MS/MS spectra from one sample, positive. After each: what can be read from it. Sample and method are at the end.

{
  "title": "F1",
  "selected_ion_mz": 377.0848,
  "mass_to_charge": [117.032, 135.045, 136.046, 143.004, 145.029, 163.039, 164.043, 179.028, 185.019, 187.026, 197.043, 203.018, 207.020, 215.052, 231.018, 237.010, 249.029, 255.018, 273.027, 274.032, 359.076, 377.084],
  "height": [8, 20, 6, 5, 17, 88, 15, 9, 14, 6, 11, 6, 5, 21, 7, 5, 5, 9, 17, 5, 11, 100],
  "ann": ["C6H6NaO+", "C8H7O2+", "", "", "C9H5O2+", "C9H7O3+", "", "", "", "", "C7H10NaO5+", "", "", "C7H12NaO6+", "", "", "", "", "", "", "", "precursor"]
}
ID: Tentatively Chlorogenic Acid, O=C(C=Cc1ccc(O)c(O)c1)OC1CC(O)(C(=O)O)CC(O)C1O (C16H18O9, [M+Na]+). This scan alone may not settle the call. Retention time: 2.1 min.
Chance of each structure for C16H18O9 [M+Na]+: Chlorogenic Acid, O=C(C=Cc1ccc(O)c(O)c1)OC1CC(O)(C(=O)O)CC(O)C1O: 0.70; Cryptochlorogenic acid, O=C(C=Cc1ccc(O)c(O)c1)OC1C(O)CC(O)(C(=O)O)CC1O: 0.05; 1-Caffeoylquinic acid, O=C(C=Cc1ccc(O)c(O)c1)OC1(C(=O)O)CC(O)C(O)C(O)C1: 0.03; not listed: 0.22

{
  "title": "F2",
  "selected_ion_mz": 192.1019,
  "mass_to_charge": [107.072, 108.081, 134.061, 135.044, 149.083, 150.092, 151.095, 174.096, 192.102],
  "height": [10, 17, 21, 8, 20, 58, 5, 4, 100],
  "ann": ["", "C7H10N+ (loss of C4H4O2)", "", "C8H7O2+ (loss of C3H7N)", "C9H11NO+•", "C9H12NO+ (loss of C2H2O)", "", "", "precursor"]
}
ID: Ion formula C11H14NO2+; adduct and structure open. This scan alone may not settle the call. Retention time: 2.7 min.

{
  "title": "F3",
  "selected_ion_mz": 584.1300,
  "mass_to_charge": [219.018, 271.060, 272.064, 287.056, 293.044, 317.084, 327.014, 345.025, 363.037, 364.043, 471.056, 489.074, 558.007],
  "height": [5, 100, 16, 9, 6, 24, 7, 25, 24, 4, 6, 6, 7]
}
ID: Candidate ion formulas, none certain: C26H28NNaO11P+ (95% of fragment height). Retention time: 4.0 min.

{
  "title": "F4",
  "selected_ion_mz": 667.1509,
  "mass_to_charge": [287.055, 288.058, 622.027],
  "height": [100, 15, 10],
  "ann": ["C15H11O6+", "", ""]
}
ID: [M+H]+ of C29H30O18; a weak lead is Luteolin 7-O-(2-apiosyl-6-malonyl)-glucoside, O=C(O)CC(=O)OCC1OC(Oc2cc(O)c3c(=O)cc(-c4ccc(O)c(O)c4)oc3c2)C(OC2OCC(O)(CO)C2O)C(O)C1O or something close to it. Likely class: Flavonoids. Retention time: 4.0 min.
Chance of each structure: Luteolin 7-O-(2-apiosyl-6-malonyl)-glucoside, O=C(O)CC(=O)OCC1OC(Oc2cc(O)c3c(=O)cc(-c4ccc(O)c(O)c4)oc3c2)C(OC2OCC(O)(CO)C2O)C(O)C1O as [M+H]+: 0.32; Cyanidin 3-(6''-malonylsambubioside), O=C(O)CC(=O)OCC1OC(Oc2cc3c(O)cc(O)cc3[o+]c2-c2ccc(O)c(O)c2)C(OC2OCC(O)C(O)C2O)C(O)C1O as [M]+: 0.08; not listed: 0.60

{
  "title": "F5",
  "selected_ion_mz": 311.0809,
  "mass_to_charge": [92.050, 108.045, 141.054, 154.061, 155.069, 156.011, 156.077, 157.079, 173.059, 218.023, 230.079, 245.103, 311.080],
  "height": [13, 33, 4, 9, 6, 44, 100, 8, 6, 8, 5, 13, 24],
  "ann": ["C6H6N+ from *c1ccc(N)cc1", "C6H6NO+", "", "C6H8N3O2+ from *Nc1cc(OC)nc(OC)n1", "", "C6H6NO2S+ from *S(=O)(=O)c1ccc(N)cc1", "C6H10N3O2+ from *Nc1cc(OC)nc(OC)n1", "", "", "C6H8N3O4S+ from *S(=O)(=O)Nc1cc(OC)nc(OC)n1", "", "C12H13N4O2+ (loss of H2O2S)", "precursor"]
}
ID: [M+H]+ of C12H14N4O4S, probably Sulfadimethoxine, COc1cc(NS(=O)(=O)c2ccc(N)cc2)nc(OC)n1. Likely class: Benzene and substituted derivatives. Retention time: 4.3 min.
Chance of each structure for C12H14N4O4S [M+H]+: Sulfadimethoxine, COc1cc(NS(=O)(=O)c2ccc(N)cc2)nc(OC)n1: 0.79; sulphamoprine, COc1cc(OC)nc(NS(=O)(=O)c2ccc(N)cc2)n1: 0.09; Sulfadoxine, COc1ncnc(NS(=O)(=O)c2ccc(N)cc2)c1OC: 0.05; not listed: 0.07

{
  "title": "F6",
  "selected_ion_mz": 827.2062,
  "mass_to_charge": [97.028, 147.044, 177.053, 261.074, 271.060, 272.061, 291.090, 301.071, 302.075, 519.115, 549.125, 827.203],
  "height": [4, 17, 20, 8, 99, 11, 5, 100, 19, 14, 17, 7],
  "ann": ["C5H5O2+", "C9H7O2+", "", "", "C15H11O5+", "", "", "C16H13O6+", "", "C24H23O13+", "C25H25O14+", "precursor"]
}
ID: Ion formula C39H39O20+; adduct and structure open. This scan alone may not settle the call. Retention time: 4.6 min.

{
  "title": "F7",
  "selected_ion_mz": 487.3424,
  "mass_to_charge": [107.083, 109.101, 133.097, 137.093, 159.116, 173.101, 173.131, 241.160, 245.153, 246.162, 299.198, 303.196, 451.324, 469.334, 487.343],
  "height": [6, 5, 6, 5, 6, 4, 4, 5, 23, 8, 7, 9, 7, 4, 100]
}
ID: Ion formula C30H47O5+; adduct and structure open. Retention time: 4.8 min.

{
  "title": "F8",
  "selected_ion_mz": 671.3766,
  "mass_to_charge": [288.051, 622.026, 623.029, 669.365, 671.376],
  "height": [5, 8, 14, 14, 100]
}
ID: Tentative composition C36H56NaO10+. Retention time: 4.8 min.

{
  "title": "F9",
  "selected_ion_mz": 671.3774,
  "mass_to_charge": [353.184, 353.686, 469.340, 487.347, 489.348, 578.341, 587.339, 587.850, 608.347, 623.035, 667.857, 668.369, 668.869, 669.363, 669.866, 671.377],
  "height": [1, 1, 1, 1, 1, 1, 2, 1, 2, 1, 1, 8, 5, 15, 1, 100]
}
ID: Ion formula C36H56NaO10+; adduct and structure open. This scan alone may not settle the call. Retention time: 4.9 min.

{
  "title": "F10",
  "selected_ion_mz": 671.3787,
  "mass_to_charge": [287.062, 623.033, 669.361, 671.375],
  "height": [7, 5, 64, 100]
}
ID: Tentative composition C36H56NaO10+. This scan alone may not settle the call. Retention time: 4.9 min.

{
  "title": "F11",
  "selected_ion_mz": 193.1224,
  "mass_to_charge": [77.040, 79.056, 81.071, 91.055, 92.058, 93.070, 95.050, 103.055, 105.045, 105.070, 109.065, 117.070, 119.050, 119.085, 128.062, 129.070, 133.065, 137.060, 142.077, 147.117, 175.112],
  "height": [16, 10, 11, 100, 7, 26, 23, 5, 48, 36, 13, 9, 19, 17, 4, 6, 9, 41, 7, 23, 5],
  "ann": ["C6H5+", "", "C6H9+", "C7H7+", "", "C7H9+", "C6H7O+ (loss of C6H10O)", "C8H7+ (loss of C4H10O2)", "", "C8H9+ (loss of C4H8O2)", "C7H9O+ (loss of C5H8O)", "C9H9+ (loss of C3H8O2)", "C8H7O+ (loss of C4H10O)", "C9H11+ (loss of C3H6O2)", "", "C10H9+ (loss of C2H8O2)", "C9H9O+ (loss of C3H8O)", "C8H9O2+ (loss of C4H8)", "", "C11H15+ (loss of CH2O2)", "C12H15O+ (loss of H2O)"]
}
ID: Tentatively Senkyunolide A, CCCCC1OC(=O)C2=C1CCC=C2 (C12H16O2, [M+H]+). Retention time: 5.9 min.
Chance of each structure for C12H16O2 [M+H]+: Senkyunolide A, CCCCC1OC(=O)C2=C1CCC=C2: 0.57; 3-butan-2-yl-4,5-dihydro-3H-2-benzofuran-1-one, CCC(C)C1OC(=O)C2=C1CCC=C2: 0.05; not listed: 0.38

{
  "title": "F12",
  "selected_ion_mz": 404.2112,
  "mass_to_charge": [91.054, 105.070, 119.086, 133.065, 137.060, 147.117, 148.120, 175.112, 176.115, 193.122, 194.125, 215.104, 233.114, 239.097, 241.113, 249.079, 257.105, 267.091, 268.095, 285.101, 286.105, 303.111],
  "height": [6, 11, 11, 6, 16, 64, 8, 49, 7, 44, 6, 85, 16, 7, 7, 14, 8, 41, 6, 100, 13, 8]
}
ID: Small ions: 147.117 C11H15+, 119.086 C9H11+, 105.070 C8H9+, 91.054 C7H7+. Retention time: 5.9 min.

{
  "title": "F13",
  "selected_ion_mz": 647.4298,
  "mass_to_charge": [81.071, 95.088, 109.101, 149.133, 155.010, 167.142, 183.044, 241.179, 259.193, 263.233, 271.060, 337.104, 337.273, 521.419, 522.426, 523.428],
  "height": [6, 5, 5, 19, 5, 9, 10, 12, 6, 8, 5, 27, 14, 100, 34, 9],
  "ann": ["C6H9+", "", "C8H13+", "C11H17+", "C3H8O5P+", "", "C12H7O2+", "C14H25O3+", "", "", "", "C13H22O8P+", "C21H37O3+", "C32H57O5+", "", ""]
}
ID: C34H64O9P+; most likely C34H63O9P as [M+H]+. No structure assigned. Retention time: 9.1 min.
Chance of each structure for C34H63O9P [M+H]+: CCCCCC=CCC=CCCCCCCCC(=O)OC(COC(=O)CCCCCCCCCCO)COP(=O)(O)OCC (in silico): 0.11; CCCCCC=CCC=CCCCCCCCC(=O)OCC(COP(=O)(O)OCC)OC(=O)CCCCCCCCCCO (in silico): 0.05; not listed: 0.84

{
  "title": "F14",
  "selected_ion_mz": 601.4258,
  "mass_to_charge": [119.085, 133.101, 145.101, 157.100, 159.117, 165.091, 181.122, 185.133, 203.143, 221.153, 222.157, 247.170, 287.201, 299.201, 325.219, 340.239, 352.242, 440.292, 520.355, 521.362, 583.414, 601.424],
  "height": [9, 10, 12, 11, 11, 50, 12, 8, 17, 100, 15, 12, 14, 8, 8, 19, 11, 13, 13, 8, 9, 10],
  "ann": ["C9H11+", "C10H13+", "C11H13+", "C12H13+", "C12H15+", "C10H13O2+", "C11H17O2+", "C14H17+", "C14H19O+", "C14H21O2+", "", "C16H23O2+", "C19H27O2+", "C20H27O2+", "", "C23H32O2+•", "", "C28H40O4+•", "C34H48O4+•", "C34H49O4+ (loss of C6H8)", "C40H55O3+ (loss of H2O)", "precursor"]
}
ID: Tentative composition C40H57O4+. Retention time: 9.1 min.

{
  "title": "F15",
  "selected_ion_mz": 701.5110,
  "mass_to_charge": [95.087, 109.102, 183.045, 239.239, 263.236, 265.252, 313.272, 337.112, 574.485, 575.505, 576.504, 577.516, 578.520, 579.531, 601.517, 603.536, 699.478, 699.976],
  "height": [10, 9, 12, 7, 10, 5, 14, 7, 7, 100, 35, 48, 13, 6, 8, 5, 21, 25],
  "ann": ["C7H11+", "C8H13+", "", "", "C18H31O+", "C18H33O+", "", "", "", "C37H67O4+", "", "", "", "", "C39H69O4+ (loss of H5O4P)", "C39H71O4+ (loss of H3PO4)", "", ""]
}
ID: [M+H]+ of C39H73O8P; a weak lead is 1-palmitoyl-2-linoleoyl-glycero-3-phosphoethanol, CCCCCC=CCC=CCCCCCCCC(=O)OC(COC(=O)CCCCCCCCCCCCCCC)COP(=O)(O)OCC or something close to it. Likely class: Glycerophospholipids. Retention time: 9.4 min.
Chance of each structure for C39H73O8P [M+H]+: 1-palmitoyl-2-linoleoyl-glycero-3-phosphoethanol, CCCCCC=CCC=CCCCCCCCC(=O)OC(COC(=O)CCCCCCCCCCCCCCC)COP(=O)(O)OCC: 0.64; CCCCCC=CCC=CCCCCCCCC(=O)OCC(COP(=O)(O)OCC)OC(=O)CCCCCCCCCCCCCCC: 0.11; CCCCCC=CCC=CCCCCCCCC(=O)OC(COC(=O)C(C)CCCCCCCCCCCCC)COP(=O)(O)OCC: 0.06; CCCCCCCC=CCCCCCCCC(=O)OCC(COP(=O)(O)OCC)OC(=O)CCCCCCCC=CCCCCCCC: 0.04; CCCCCC=CCCCCCCCC(=O)OCC(COP(=O)(O)OCC)OC(=O)CCCCCCCC=CCCCCCCCCC: 0.04; not listed: 0.11

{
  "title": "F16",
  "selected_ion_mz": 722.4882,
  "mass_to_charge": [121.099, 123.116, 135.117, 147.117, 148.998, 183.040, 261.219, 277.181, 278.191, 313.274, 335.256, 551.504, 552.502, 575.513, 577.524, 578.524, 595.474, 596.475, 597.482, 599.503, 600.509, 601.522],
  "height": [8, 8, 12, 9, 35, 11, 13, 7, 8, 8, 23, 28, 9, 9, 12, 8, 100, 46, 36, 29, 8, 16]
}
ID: Small ions: 147.117 C11H15+, 135.117 C10H15+. Retention time: 9.5 min.

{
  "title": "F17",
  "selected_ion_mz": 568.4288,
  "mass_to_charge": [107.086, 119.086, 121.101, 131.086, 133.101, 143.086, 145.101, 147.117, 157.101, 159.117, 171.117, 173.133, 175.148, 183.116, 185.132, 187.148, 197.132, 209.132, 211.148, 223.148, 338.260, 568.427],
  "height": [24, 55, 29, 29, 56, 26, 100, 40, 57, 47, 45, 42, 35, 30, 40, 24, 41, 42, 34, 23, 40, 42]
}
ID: Small ions: 173.133 C13H17+, 171.117 C13H15+, 159.117 C12H15+, 157.101 C12H13+, 147.117 C11H15+, 145.101 C11H13+, 143.086 C11H11+, 133.101 C10H13+, 131.086 C10H11+, 121.101 C9H13+, 119.086 C9H11+, 107.086 C8H11+. Candidate ion formulas, none certain: C36H59NO2P+ (100% of fragment height). Retention time: 9.7 min.

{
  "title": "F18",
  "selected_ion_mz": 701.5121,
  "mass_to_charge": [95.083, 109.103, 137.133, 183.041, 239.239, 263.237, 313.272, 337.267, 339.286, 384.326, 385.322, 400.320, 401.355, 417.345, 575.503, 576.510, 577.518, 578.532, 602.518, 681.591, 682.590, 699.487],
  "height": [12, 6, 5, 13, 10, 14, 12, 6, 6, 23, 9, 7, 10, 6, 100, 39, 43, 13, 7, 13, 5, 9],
  "ann": ["", "", "C10H17+", "C5H12O5P+", "", "C18H31O+", "", "", "", "", "", "", "", "", "C37H67O4+", "", "C37H69O4+", "", "", "", "", ""]
}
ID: [M+H]+ of C39H73O8P; probably 1-palmitoyl-2-linoleoyl-glycero-3-phosphoethanol, CCCCCC=CCC=CCCCCCCCC(=O)OC(COC(=O)CCCCCCCCCCCCCCC)COP(=O)(O)OCC or a near isomer. This scan alone may not settle the call. Retention time: 9.7 min.
Chance of each structure for C39H73O8P [M+H]+: 1-palmitoyl-2-linoleoyl-glycero-3-phosphoethanol, CCCCCC=CCC=CCCCCCCCC(=O)OC(COC(=O)CCCCCCCCCCCCCCC)COP(=O)(O)OCC: 0.17; CCCCCC=CCC=CCCCCCCCC(=O)OCC(COP(=O)(O)OCC)OC(=O)CCCCCCCCCCCCCCC: 0.06; CCCCCCCC=CCCCCCCCC(=O)OCC(COP(=O)(O)OCC)OC(=O)CCCCCCCC=CCCCCCCC: 0.06; CCCCCC=CCCCCCCCC(=O)OCC(COP(=O)(O)OCC)OC(=O)CCCCCCCC=CCCCCCCCCC: 0.03; not listed: 0.68

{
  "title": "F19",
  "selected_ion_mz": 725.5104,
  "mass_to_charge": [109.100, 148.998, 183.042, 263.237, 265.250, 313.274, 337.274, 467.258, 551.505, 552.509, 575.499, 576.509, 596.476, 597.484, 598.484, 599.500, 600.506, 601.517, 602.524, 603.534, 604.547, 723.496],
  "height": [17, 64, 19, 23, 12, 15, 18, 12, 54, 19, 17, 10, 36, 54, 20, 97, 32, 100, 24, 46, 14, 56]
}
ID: Tentative composition C41H74O8P+. Retention time: 9.7 min.

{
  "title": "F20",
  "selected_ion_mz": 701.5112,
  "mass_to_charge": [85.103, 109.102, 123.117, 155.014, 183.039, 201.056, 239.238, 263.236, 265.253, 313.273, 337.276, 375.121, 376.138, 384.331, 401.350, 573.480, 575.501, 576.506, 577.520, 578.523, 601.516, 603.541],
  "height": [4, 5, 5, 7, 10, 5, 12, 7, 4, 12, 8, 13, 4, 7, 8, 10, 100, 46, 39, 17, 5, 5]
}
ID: Ion formula C39H74O8P+; adduct and structure open. Retention time: 9.7 min.

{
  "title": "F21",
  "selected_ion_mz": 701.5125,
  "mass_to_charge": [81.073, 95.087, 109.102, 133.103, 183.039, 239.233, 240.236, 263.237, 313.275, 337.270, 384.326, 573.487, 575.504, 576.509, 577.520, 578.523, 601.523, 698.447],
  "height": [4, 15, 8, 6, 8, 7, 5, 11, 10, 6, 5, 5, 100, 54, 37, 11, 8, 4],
  "ann": ["", "", "C8H13+", "", "", "", "", "C18H31O+", "C19H37O3+", "", "", "C37H65O4+", "C37H67O4+", "", "C37H69O4+", "", "", ""]
}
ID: [M+H]+ of C39H73O8P; a weak lead is 1-palmitoyl-2-linoleoyl-glycero-3-phosphoethanol, CCCCCC=CCC=CCCCCCCCC(=O)OC(COC(=O)CCCCCCCCCCCCCCC)COP(=O)(O)OCC or something close to it. Retention time: 9.9 min.
Chance of each structure for C39H73O8P [M+H]+: 1-palmitoyl-2-linoleoyl-glycero-3-phosphoethanol, CCCCCC=CCC=CCCCCCCCC(=O)OC(COC(=O)CCCCCCCCCCCCCCC)COP(=O)(O)OCC: 0.55; CCCCCC=CCC=CCCCCCCCC(=O)OCC(COP(=O)(O)OCC)OC(=O)CCCCCCCCCCCCCCC: 0.13; CCCCCC=CCC=CCCCCCCCC(=O)OC(COC(=O)C(C)CCCCCCCCCCCCC)COP(=O)(O)OCC: 0.03; not listed: 0.29

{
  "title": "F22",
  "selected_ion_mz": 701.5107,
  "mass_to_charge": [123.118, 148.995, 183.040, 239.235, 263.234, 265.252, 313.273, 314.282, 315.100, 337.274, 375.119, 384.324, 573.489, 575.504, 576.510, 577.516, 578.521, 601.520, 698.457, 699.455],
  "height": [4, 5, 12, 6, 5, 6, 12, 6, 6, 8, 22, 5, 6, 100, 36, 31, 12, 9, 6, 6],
  "ann": ["C9H15+", "", "", "", "", "C18H33O+", "C19H37O3+", "", "C14H20O6P+", "C21H37O3+", "", "", "C37H65O4+", "C37H67O4+", "", "", "", "C39H69O4+ (loss of H5O4P)", "", ""]
}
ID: [M+H]+ of C39H73O8P; a weak lead is CCCCCC=CCC=CCCCCCCCC(=O)OCC(COP(=O)(O)OCC)OC(=O)CCCCCCCCCCCCCCC or something close to it. Likely class: Glycerophospholipids. Retention time: 9.9 min.
Chance of each structure for C39H73O8P [M+H]+: 1-palmitoyl-2-linoleoyl-glycero-3-phosphoethanol, CCCCCC=CCC=CCCCCCCCC(=O)OC(COC(=O)CCCCCCCCCCCCCCC)COP(=O)(O)OCC: 0.30; CCCCCC=CCC=CCCCCCCCC(=O)OCC(COP(=O)(O)OCC)OC(=O)CCCCCCCCCCCCCCC: 0.14; not listed: 0.56

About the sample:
Source given for the study: food metagenome
MS platform: maXis
Method: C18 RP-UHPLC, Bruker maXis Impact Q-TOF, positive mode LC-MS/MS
Extract: ethanol
Material: food and beverage
Data set: Global Foodomics dataset 3500
